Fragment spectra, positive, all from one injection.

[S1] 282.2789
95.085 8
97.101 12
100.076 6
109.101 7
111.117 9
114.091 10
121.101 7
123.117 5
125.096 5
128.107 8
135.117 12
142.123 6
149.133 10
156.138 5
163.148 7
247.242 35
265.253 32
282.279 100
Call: Tentatively the lipid FA 18:1 amide (C18H35NO, [M+H]+). (p = 0.61). RT 53.6 min.
Fragment ions: 282.279 C18H36NO+ (precursor) | 265.253 C18H33O+ (NH3 lost) | 247.242 C18H31+ (H2O + NH3 lost) | 156.138 C9H18NO+ | 149.133 C11H17+ | 142.123 C8H16NO+ | 135.117 C10H15+ | 128.107 C7H14NO+ | 125.096 C8H13O+ | 123.117 C9H15+ | 121.101 C9H13+ | 114.091 C6H12NO+ | 111.117 C8H15+ | 109.101 C8H13+ | 100.076 C5H10NO+ | 97.101 C7H13+ | 95.085 C7H11+

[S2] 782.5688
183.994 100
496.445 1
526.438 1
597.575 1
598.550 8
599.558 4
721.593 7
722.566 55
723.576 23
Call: Ion formula probably C44H81NO8P+. A better scan would help confirm this. RT 53.7 min.

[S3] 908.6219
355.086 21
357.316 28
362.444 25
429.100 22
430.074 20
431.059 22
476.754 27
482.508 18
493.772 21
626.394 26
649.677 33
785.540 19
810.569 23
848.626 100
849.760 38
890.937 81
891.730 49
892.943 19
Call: Ion formula probably C47H91NO13P+. RT 54.3 min.

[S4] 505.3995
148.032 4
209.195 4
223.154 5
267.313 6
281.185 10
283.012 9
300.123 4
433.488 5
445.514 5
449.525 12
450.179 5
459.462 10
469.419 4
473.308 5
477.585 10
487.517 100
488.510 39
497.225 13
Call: Ion formula probably C30H53N2O4+. A better scan would help confirm this. RT 53.6 min.

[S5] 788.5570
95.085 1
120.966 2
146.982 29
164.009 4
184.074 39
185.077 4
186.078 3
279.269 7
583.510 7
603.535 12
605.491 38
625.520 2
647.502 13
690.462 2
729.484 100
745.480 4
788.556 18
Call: Likely the lipid PC O-36:5 (C44H80NO7P, [M+Na]+). (p = 0.89). RT 55.0 min.
Fragment ions: 788.556 C44H80NNaO7P+ (precursor) | 729.484 C41H71NaO7P+ (C3H9N lost) | 603.535 C39H71O4+ | 583.510 C39H67O3+ | 279.269 C19H35O+ | 164.009 C2H8NNaO4P+ | 146.982 C2H5NaO4P+

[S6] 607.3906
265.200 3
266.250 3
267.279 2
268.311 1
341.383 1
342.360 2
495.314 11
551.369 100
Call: Ion formula probably C38H56O4P+. A better scan would help confirm this. RT 54.3 min.

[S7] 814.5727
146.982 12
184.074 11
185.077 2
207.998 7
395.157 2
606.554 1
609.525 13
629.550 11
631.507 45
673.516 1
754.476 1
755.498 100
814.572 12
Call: Ion C46H82NNaO7P+, likely [M+Na]+ of C46H82NO7P; structure open. (p = 0.80). RT 54.8 min.
Fragment ions: 814.572 C46H82NNaO7P+ (precursor) | 755.498 C43H73NaO7P+ (C3H9N lost) | 207.998 C3H8NNaO6P+ | 146.982 C2H5NaO4P+

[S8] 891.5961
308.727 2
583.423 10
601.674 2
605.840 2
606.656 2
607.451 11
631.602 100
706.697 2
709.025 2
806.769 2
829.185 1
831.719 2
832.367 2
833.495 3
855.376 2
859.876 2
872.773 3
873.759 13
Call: Tentatively the lipid PI 38:2 (C47H87O13P, [M+H]+). A better scan would help confirm this. (p = 0.68). RT 53.5 min.
Fragment ions: 631.602 C42H79O3+ | 607.451 C36H64O5P+ | 583.423 C33H59O8+

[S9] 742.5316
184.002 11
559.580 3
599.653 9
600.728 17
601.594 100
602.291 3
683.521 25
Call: Ion formula probably C41H75NO8P+. The selected precursor is its M+2 isotope peak. RT 53.7 min.

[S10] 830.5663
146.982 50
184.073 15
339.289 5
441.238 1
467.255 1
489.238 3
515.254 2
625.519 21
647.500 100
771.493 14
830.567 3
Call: Ion C46H82NNaO8P+, likely [M+Na]+ of C46H82NO8P; structure open. (p = 0.78). RT 53.6 min.
Fragment ions: 830.567 C46H82NNaO8P+ (precursor) | 771.493 C43H73NaO8P+ (C3H9N lost) | 339.289 C21H39O3+ | 146.982 C2H5NaO4P+

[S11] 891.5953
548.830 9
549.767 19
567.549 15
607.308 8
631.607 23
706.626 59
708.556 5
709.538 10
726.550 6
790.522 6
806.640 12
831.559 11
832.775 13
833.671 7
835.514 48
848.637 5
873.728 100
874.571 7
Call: Ion formula probably C47H88O13P+. This ion alone may not settle the call. Some main peaks are unassigned, so the spectrum may be mixed. RT 54.4 min.

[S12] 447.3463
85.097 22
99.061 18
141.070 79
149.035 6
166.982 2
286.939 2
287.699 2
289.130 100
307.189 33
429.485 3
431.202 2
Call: Ion formula probably C28H47O4+. A better scan would help confirm this. Some main peaks are unassigned, so the spectrum may be mixed. RT 53.9 min.

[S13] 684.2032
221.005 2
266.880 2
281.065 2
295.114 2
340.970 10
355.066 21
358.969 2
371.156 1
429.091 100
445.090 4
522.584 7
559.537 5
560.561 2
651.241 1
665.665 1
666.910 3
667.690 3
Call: Likely siloxane background ion. A better scan would help confirm this. (p = 0.93). RT 53.7 min.

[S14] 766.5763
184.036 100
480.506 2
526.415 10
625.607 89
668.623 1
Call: Likely the lipid PC 36:3 (C44H82NO8P, [M+H-H2O]+). A better scan would help confirm this. (p = 0.75). RT 55.0 min.
Fragment ions: 184.036 C4H11NO5P+

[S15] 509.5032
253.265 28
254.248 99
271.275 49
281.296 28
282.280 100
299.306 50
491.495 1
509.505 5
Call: [M+H]+ of C32H64N2O2; probably N-[2-(tetradecanoylamino)ethyl]hexadecanamide, CCCCCCCCCCCCCCCC(=O)NCCNC(=O)CCCCCCCCCCCCC or a near isomer. (p = 0.79). RT 54.2 min.
Structure candidates for C32H64N2O2 [M+H]+, most likely first: N-[2-(tetradecanoylamino)ethyl]hexadecanamide, CCCCCCCCCCCCCCCC(=O)NCCNC(=O)CCCCCCCCCCCCC 0.79 | none of these 0.21
Fragment ions: 509.505 C32H65N2O2+ (precursor) | 299.306 C18H39N2O+ | 282.280 C18H36NO+ | 281.296 C18H37N2+ | 271.275 C16H35N2O+ | 254.248 C16H32NO+ | 253.265 C16H33N2+

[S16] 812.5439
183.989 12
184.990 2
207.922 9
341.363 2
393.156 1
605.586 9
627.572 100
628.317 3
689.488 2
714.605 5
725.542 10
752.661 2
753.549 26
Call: Ion formula probably C44H79NO10P+. RT 54.7 min.
Fragment ions: 627.572 C42H75O3+ | 605.586 C40H77O3+

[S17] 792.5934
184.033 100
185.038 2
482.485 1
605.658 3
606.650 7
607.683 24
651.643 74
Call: Ion formula probably C46H83NO7P+. A better scan would help confirm this. RT 54.6 min.

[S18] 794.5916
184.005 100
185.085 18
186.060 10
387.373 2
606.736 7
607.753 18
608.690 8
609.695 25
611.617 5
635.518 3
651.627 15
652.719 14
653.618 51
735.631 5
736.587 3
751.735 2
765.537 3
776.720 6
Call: Ion formula probably C42H85NO10P+. A better scan would help confirm this. RT 53.4 min.

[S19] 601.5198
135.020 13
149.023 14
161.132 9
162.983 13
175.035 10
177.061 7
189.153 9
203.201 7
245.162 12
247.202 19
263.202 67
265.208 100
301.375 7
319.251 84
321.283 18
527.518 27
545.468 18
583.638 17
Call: Ion formula probably C39H69O4+. A better scan would help confirm this. RT 54.4 min.

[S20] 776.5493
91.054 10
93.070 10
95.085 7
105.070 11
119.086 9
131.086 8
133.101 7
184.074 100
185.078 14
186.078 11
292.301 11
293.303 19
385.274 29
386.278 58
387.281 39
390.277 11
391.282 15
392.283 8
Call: Ion formula probably C45H77NO7P+. The selected precursor is its M+2 isotope peak. (p = 0.62). RT 55.1 min.

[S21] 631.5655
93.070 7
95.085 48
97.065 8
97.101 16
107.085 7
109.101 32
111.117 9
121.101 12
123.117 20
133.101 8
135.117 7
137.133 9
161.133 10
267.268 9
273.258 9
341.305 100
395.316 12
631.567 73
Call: Ion C41H75O4+, likely [M+H-H2O]+ of C41H76O5; structure open. (p = 0.91). RT 54.3 min.
Fragment ions: 631.567 C41H75O4+ (precursor) | 395.316 C24H43O4+ | 341.305 C21H41O3+ | 273.258 C20H33+ | 267.268 C18H35O+ | 161.133 C12H17+ | 137.133 C10H17+ | 135.117 C10H15+ | 133.101 C10H13+ | 123.117 C9H15+ | 121.101 C9H13+ | 111.117 C8H15+ | 109.101 C8H13+ | 107.085 C8H11+ | 97.101 C7H13+ | 97.065 C6H9O+ | 95.085 C7H11+ | 93.070 C7H9+

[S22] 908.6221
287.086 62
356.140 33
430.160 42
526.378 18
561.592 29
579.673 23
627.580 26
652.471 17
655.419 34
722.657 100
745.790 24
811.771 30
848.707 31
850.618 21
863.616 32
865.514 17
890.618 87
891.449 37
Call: Ion formula probably C47H91NO13P+. This ion alone may not settle the call. RT 53.3 min.

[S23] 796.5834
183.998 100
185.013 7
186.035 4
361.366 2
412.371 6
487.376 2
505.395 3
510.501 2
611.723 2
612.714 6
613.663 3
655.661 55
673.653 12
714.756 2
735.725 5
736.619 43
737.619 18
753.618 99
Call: Ion formula probably C45H83NO8P+. A better scan would help confirm this. Some main peaks are unassigned, so the spectrum may be mixed. RT 55.0 min.

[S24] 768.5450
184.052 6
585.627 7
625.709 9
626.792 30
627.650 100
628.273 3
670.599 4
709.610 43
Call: Composition C43H77NO8P+; not identified further. The selected precursor is its M+2 isotope peak. RT 54.0 min.

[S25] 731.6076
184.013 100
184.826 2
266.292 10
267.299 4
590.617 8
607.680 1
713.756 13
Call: Ion formula probably C41H84N2O6P+. A better scan would help confirm this. (p = 0.73). RT 54.9 min.

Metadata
Source: Homo sapiens
Instrument: LTQ Orbitrap Velos
Study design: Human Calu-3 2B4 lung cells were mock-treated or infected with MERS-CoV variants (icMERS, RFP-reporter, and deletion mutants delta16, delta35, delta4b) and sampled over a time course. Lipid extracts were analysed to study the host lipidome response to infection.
Method: lipidomics, positive mode
Time: 18 hours
Treatment: MERS-CoV delta16 mutant infection
Material: Calu-3 2B4 cells
Data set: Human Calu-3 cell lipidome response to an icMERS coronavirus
